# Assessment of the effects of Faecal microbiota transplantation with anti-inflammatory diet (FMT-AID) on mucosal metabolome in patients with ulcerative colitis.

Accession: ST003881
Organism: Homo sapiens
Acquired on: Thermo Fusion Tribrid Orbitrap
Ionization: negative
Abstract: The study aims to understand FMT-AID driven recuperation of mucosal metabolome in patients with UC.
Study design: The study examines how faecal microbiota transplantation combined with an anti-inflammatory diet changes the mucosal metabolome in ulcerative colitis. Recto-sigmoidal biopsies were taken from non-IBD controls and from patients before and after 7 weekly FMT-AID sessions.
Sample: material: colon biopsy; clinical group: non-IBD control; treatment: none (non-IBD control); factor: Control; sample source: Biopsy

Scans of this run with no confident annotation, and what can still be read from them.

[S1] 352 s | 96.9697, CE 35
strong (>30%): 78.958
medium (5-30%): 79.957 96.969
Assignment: Ion formula probably H2O4P-. Possibly formed in the source. Confidence 0.87.
Assigned peaks: m/z 96.969 H2O4P- (precursor); m/z 78.958 O3P-

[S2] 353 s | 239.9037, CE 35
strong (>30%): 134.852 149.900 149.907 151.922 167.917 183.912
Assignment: Likely inorganic or metal-containing ion. Confidence 0.80.

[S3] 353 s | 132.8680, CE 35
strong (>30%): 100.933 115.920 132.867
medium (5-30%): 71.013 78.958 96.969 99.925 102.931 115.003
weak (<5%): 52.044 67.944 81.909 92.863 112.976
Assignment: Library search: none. No formula scored well. The spectrum may be mixed.

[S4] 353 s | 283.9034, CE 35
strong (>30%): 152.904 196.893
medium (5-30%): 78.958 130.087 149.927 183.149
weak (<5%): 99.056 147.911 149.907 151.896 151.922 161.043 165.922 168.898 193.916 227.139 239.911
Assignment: Likely inorganic or metal-containing ion. Confidence 0.80.

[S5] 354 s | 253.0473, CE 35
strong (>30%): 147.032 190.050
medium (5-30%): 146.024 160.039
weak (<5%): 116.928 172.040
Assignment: Ion C10H9N2O6-, likely [M-H]- of C10H10N2O6; structure open.

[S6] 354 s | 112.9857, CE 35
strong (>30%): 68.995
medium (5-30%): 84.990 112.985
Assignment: [M-H]- of C2HF3O2, probably Trifluoroacetic acid, O=C(O)C(F)(F)F. Confidence 0.81.
Chance of each structure for C2HF3O2 [M-H]-: Trifluoroacetic acid, O=C(O)C(F)(F)F (81%); not listed (19%)
Assigned peaks: m/z 112.985 C2F3O2- (precursor); m/z 84.990 CF3O-; m/z 68.995 CF3-

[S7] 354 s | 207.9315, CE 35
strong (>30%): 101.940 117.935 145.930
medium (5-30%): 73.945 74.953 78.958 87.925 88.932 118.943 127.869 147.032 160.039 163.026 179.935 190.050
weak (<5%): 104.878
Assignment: Likely inorganic or metal-containing ion. Confidence 0.80.

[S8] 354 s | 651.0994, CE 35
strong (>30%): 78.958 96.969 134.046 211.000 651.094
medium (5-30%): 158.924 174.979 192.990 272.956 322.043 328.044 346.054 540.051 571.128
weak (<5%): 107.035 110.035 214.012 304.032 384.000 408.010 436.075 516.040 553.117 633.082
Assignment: Ion C19H25N8O14P2-, likely [M-H]- of C19H26N8O14P2; structure open. Confidence 0.99.
Chance of each structure for C19H26N8O14P2 [M-H]-: Nc1ccn(C2OC(COP(=O)(O)OC3C(CO)OC(n4cnc5c(N)ncnc54)C3O)C(OP(=O)(O)O)C2O)c(=O)n1 (17%); Nc1ccn(C2OC(COP(=O)(O)OC3C(COP(=O)(O)O)OC(n4cnc5c(N)ncnc54)C3O)C(O)C2O)c(=O)n1 (6%); Nc1ccn(C2OC(CO)C(OP(=O)(O)OCC3OC(n4cnc5c(N)ncnc54)C(O)C3OP(=O)(O)O)C2O)c(=O)n1 (in silico) (5%); Nc1ccn(C2OC(COP(=O)(O)OC3C(CO)OC(n4cnc5c(N)ncnc54)C3OP(=O)(O)O)C(O)C2O)c(=O)n1 (4%); not listed (68%)
Assigned peaks: m/z 651.094 C19H25N8O14P2- (precursor); m/z 571.128 C19H24N8O11P-; m/z 540.051 C15H20N5O13P2-; m/z 211.000 C5H8O7P-; m/z 192.990 C5H6O6P-; m/z 174.979 C5H4O5P-; m/z 134.046 C5H4N5-; m/z 96.969 H2O4P-; m/z 78.958 O3P-

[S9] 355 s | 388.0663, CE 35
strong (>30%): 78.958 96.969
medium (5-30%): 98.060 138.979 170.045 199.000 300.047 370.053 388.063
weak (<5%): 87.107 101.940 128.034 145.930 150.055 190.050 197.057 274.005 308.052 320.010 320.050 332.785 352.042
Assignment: [M-H]- of C11H20NO12P; best candidate, uncertain: 5-N-Acetyl-9-O-phospho-neuraminic acid, CC(=O)NC1C(O)CC(O)(C(=O)O)OC1C(O)C(O)COP(=O)(O)O. Class: Organooxygen compounds. Confidence 0.68.
Chance of each structure for C11H20NO12P [M-H]-: 5-N-Acetyl-9-O-phospho-neuraminic acid, CC(=O)NC1C(O)CC(O)(C(=O)O)OC1C(O)C(O)COP(=O)(O)O (68%); CC(=O)NC(C(O)CC(=O)C(=O)O)C(O)C(O)C(O)COP(=O)(O)O (14%); not listed (18%)
Assigned peaks: m/z 388.063 C11H19NO12P- (precursor); m/z 370.053 C11H17NO11P-; m/z 300.047 C8H15NO9P-; m/z 199.000 C4H8O7P-; m/z 197.057 C6H14O5P-; m/z 170.045 C7H8NO4-; m/z 138.979 C2H4O5P-; m/z 98.060 C5H8NO-; m/z 96.969 H2O4P-; m/z 78.958 O3P-

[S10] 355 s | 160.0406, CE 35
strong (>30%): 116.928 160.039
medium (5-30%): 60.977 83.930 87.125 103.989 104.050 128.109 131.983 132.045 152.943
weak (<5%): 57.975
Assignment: Ion C9H6NO2-, likely [M-H]- of C9H7NO2; structure open.

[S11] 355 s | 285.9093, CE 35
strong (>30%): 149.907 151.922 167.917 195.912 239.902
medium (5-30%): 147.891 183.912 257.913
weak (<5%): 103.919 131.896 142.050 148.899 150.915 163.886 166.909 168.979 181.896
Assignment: Likely inorganic or metal-containing ion. Confidence 0.80.

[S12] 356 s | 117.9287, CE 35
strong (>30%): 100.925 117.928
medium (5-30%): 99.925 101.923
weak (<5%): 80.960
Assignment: Likely inorganic or metal-containing ion. This scan alone may not settle the call. Confidence 0.78.

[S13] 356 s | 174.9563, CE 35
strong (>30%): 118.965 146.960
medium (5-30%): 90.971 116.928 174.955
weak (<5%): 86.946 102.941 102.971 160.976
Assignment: Probably not a sample metabolite as such: calcium adduct ion, CaC3H3O6-. Confidence 0.89.

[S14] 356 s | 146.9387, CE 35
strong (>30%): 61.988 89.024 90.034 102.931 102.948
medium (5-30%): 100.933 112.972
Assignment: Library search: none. No formula scored well. Precursor loses CO2 to 102.948. The spectrum may be mixed.

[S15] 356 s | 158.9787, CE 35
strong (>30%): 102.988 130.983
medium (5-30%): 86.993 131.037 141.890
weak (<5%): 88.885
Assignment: Probably not a sample metabolite as such: magnesium adduct ion, MgC3H3O6-. Confidence 0.86.
